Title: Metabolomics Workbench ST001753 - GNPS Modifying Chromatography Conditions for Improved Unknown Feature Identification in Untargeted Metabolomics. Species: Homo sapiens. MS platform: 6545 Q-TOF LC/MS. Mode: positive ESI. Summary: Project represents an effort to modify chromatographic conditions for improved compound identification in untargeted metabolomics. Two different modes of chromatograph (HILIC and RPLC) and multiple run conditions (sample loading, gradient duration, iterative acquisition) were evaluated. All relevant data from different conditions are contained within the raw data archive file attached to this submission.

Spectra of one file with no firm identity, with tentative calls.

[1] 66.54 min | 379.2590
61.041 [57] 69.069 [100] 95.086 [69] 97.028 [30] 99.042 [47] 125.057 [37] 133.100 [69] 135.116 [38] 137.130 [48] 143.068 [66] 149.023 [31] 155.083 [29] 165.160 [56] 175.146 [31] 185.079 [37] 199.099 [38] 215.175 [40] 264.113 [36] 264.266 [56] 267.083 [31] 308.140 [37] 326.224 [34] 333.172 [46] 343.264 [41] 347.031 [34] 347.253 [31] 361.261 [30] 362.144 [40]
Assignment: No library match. Formula: undetermined. By mass alone: 95.086 C7H11+, 69.069 C5H9+.

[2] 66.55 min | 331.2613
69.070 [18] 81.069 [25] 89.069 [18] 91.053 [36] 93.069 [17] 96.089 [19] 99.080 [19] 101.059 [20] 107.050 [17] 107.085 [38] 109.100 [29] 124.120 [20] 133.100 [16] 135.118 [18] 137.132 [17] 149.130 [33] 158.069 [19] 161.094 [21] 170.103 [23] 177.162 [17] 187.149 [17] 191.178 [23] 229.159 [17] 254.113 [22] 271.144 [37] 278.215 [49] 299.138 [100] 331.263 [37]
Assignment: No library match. Formula: undetermined. By mass alone: 137.132 C10H17+, 107.085 C8H11+, 107.050 C7H7O+, 81.069 C6H9+, 69.070 C5H9+.

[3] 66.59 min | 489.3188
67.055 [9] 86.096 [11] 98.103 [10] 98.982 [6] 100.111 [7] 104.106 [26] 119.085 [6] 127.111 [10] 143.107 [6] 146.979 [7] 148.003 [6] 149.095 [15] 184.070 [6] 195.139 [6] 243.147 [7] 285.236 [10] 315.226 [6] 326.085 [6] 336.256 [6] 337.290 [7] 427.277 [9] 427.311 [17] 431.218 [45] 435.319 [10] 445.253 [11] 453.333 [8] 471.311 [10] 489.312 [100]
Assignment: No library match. Formula: undetermined. By mass alone: 119.085 C9H11+, 104.106 C5H14NO+, 100.111 C6H14N+, 86.096 C5H12N+. Commonly read as 104.106 (choline), 86.096 (leucine or isoleucine immonium), though other structures fit.

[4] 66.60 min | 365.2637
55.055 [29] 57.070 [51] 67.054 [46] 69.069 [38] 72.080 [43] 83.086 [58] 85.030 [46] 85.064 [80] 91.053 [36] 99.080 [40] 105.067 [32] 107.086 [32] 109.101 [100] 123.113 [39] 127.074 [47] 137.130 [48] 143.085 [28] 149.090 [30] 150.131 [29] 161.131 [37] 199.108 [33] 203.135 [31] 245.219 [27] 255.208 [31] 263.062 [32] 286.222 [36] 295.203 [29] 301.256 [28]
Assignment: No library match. Candidate ion formulas, none certain: C17H37N2O6+ (score 0.18, explains 58%). By mass alone: 109.101 C8H13+, 83.086 C6H11+, 72.080 C4H10N+, 67.054 C5H7+, 57.070 C4H9+.

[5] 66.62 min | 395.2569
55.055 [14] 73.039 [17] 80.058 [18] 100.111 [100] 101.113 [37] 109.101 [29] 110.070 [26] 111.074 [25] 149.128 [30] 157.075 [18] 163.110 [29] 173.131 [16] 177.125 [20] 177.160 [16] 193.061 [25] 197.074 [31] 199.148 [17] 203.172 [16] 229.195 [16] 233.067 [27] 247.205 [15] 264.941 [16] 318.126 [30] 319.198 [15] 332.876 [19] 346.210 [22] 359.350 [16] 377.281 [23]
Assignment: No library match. Formula: undetermined. By mass alone: 109.101 C8H13+, 100.111 C6H14N+, 73.039 C2H5N2O+, 55.055 C4H7+.

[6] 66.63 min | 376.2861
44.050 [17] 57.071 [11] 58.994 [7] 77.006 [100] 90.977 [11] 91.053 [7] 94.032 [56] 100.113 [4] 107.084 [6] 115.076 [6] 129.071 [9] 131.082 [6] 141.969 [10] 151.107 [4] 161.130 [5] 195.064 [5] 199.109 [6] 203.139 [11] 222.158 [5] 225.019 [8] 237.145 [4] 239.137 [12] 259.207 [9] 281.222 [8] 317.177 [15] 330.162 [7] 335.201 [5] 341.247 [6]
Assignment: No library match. Candidate ion formulas, none certain: C20H42NO3S+ (score 0.08, explains 51%). By mass alone: 129.071 C10H9+, 57.071 C4H9+, 44.050 C2H6N+.

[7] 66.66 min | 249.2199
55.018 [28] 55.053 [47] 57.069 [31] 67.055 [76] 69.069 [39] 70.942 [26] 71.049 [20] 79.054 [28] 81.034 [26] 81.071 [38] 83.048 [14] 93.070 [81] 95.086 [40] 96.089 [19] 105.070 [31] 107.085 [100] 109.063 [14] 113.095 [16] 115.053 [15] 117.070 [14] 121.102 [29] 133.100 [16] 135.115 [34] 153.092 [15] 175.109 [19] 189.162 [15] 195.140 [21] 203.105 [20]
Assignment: Best ion formula, uncertain: C17H29O+.

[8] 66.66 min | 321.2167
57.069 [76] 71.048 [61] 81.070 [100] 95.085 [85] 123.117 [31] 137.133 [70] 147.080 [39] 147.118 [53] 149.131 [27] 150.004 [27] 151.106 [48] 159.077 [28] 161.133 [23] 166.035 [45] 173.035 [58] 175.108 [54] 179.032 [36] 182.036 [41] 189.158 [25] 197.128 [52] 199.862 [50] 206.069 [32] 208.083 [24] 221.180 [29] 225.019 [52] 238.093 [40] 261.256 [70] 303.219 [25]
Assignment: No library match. Candidate ion formulas, none certain: C18H29N2O3+ (score 0.15, explains 57%). By mass alone: 137.133 C10H17+, 123.117 C9H15+, 95.085 C7H11+, 81.070 C6H9+, 57.069 C4H9+.
